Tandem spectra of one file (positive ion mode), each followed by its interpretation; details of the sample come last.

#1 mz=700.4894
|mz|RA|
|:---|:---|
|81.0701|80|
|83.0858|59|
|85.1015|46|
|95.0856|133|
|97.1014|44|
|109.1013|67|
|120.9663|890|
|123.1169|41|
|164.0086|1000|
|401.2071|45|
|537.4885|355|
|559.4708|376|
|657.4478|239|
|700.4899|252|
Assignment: Likely formula C36H72NO8P ([M+Na]+, ion C36H72NNaO8P+). tR 7.7 min.
Possible structures for C36H72NO8P [M+Na]+ (probability): 30% CCCCCCCCCCCCCCC(=O)OCC(COP(=O)(O)OCCNC)OC(=O)CCCCCCCCCCCCCC | 4% CCCCCCCCCCCCCCC(=O)OCC(COP(=O)(O)OCCCN)OC(=O)CCCCCCCCCCCCCC | 66% not listed
Peak formulas, by exact mass: 81.0701 C6H9+ | 83.0858 C6H11+ | 85.1015 C6H13+ | 95.0856 C7H11+ | 97.1014 C7H13+ | 109.1013 C8H13+ | 123.1169 C9H15+ | 164.0086 C2H8NNaO4P+ | 401.2071 C18H35NaO6P+ | 537.4885 C34H65O4+ | 559.4708 C34H64NaO4+ | 657.4478 C34H67NaO8P+ (loss of C2H5N) | 700.4899 C36H72NNaO8P+ precursor

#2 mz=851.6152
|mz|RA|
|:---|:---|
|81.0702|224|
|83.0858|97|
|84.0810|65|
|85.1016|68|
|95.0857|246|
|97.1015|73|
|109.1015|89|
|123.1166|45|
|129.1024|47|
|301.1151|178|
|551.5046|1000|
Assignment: [M+H]+ of C44H87N2O11P; a weak lead is CCCCCCCCCCCCCCCCC(=O)OCC(COP(=O)(O)OCC(O)COC(=O)C(N)CCCCN)OC(=O)CCCCCCCCCCCCCC or something close to it. tR 7.8 min.
Possible structures for C44H87N2O11P [M+H]+ (probability): 29% CCC(C)CCCCCCCCCCCCC(=O)OCC(COP(=O)(O)OCC(O)COC(=O)C(N)CCCCN)OC(=O)CCCCCCCCCCC(C)CC | 17% CCCCCCCCCCCCCCCC(=O)OCC(COP(=O)(O)OCC(O)COC(=O)C(N)CCCCN)OC(=O)CCCCCCCCCCCCCCC | 13% CCCCCCCCCCCCCCCCC(=O)OCC(COP(=O)(O)OCC(O)COC(=O)C(N)CCCCN)OC(=O)CCCCCCCCCCCCCC | 41% not listed
Peak formulas, by exact mass: 81.0702 C6H9+ | 83.0858 C6H11+ | 84.0810 C5H10N+ | 85.1016 C6H13+ | 95.0857 C7H11+ | 97.1015 C7H13+ | 109.1015 C8H13+ | 123.1166 C9H15+ | 129.1024 C6H13N2O+ | 551.5046 C35H67O4+

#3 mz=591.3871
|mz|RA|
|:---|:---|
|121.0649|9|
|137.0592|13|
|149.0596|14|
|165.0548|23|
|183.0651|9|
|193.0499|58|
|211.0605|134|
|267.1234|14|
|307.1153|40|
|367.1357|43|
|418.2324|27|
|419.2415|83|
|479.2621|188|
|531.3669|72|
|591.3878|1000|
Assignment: Likely formula C32H56O8 ([M+Na]+, ion C32H56NaO8+). tR 6.1 min.
Peak formulas, by exact mass: 121.0649 C8H9O+ | 137.0592 C8H9O2+ | 149.0596 C9H9O2+ | 165.0548 C9H9O3+ | 183.0651 C9H11O4+ | 193.0499 C10H9O4+ | 211.0605 C10H11O5+ | 267.1234 C14H19O5+ | 307.1153 C14H20NaO6+ | 367.1357 C16H24NaO8+ | 418.2324 C22H35NaO6+• | 419.2415 C22H36NaO6+ | 479.2621 C24H40NaO8+ | 531.3669 C30H52NaO6+ (loss of C2H4O2) | 591.3878 C32H56NaO8+ precursor

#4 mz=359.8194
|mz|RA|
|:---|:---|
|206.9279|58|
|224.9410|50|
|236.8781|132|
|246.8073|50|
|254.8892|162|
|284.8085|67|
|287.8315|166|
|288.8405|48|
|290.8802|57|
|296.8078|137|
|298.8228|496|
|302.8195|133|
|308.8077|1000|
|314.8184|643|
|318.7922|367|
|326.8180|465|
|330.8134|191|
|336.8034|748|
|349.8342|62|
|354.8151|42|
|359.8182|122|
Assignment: Reads as inorganic or metal-containing ion. tR 7.8 min.

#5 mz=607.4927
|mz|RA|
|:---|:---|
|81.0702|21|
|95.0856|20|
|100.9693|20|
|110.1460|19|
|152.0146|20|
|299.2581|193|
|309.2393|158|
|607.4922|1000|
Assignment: Likely formula C35H68O6 ([M+Na]+, ion C35H68NaO6+). tR 7.4 min.
Peak formulas, by exact mass: 81.0702 C6H9+ | 95.0856 C7H11+ | 299.2581 C18H35O3+ | 309.2393 C17H34NaO3+ | 607.4922 C35H68NaO6+ precursor

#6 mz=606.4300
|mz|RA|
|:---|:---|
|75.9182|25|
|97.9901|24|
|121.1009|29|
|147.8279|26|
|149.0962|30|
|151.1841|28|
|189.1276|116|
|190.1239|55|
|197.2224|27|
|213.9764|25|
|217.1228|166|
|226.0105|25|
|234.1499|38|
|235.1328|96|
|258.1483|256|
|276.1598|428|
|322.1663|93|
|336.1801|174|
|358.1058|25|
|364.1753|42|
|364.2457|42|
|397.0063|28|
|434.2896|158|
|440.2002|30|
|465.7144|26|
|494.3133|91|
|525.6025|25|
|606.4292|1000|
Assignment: Fragments with one fitting formula: 149.0962 C10H13O+, 121.1009 C9H13+. tR 6.0 min.

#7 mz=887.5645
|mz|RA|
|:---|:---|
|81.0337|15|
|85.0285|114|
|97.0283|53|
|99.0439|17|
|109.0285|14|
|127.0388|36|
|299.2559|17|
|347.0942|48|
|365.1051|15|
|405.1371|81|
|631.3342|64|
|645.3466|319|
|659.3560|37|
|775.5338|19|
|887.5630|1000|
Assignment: Fragments with one fitting formula: 127.0388 C6H7O3+, 99.0439 C5H7O2+, 97.0283 C5H5O2+, 85.0285 C4H5O2+. tR 6.6 min.

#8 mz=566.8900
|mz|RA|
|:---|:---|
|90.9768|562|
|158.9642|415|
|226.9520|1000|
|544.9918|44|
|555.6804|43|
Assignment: Reads as inorganic or metal-containing ion. tR 7.5 min.

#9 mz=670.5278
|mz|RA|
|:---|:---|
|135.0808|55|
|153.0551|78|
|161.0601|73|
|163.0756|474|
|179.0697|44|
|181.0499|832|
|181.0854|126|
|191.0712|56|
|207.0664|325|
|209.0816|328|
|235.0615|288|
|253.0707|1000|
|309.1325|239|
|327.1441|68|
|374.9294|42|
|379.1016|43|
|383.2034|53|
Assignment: Fragments with one fitting formula: 153.0551 C8H9O3+, 135.0808 C9H11O+. tR 6.5 min.

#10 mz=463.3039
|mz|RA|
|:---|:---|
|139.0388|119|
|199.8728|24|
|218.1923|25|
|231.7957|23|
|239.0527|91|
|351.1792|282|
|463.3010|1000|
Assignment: Fragments with one fitting formula: 139.0388 C7H7O3+. Ranked ion formulas (unconfirmed): C25H44NaO6+ 0.09. tR 5.9 min.

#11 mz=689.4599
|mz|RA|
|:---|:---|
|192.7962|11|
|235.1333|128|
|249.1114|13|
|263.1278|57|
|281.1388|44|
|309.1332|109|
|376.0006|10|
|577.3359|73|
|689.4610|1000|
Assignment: Ranked ion formulas (unconfirmed): C38H66NaO9+ 0.44. tR 6.2 min.

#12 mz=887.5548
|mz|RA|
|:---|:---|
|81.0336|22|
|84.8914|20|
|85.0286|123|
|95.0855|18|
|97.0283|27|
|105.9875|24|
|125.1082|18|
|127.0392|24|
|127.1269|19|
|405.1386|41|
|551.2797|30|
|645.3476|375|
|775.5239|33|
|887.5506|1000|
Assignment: Fragments with one fitting formula: 127.0392 C6H7O3+, 97.0283 C5H5O2+, 85.0286 C4H5O2+, 81.0336 C5H5O+. tR 6.6 min.

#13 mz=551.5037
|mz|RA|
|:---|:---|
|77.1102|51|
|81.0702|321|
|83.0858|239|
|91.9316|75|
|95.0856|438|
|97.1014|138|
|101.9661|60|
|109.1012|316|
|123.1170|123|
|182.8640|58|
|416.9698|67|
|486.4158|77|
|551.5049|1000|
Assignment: Best ion formula, uncertain: C35H67O4+. tR 7.0 min.
Peak formulas, by exact mass: 81.0702 C6H9+ | 83.0858 C6H11+ | 95.0856 C7H11+ | 97.1014 C7H13+ | 109.1012 C8H13+ | 123.1170 C9H15+ | 551.5049 C35H67O4+ precursor

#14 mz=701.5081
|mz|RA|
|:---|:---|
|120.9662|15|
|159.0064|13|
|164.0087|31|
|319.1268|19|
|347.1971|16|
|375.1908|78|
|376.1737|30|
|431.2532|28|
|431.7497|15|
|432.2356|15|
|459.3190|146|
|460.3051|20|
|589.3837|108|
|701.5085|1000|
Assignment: Ranked ion formulas (unconfirmed): C39H70N2NaO7+ 0.10. tR 6.2 min.

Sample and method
Source: Bacillus subtilis
Acquired on: Q Exactive
This injection: material: whole cells; medium: LB
Dataset: Bacilus subtilis fungus interaction II
Keywords: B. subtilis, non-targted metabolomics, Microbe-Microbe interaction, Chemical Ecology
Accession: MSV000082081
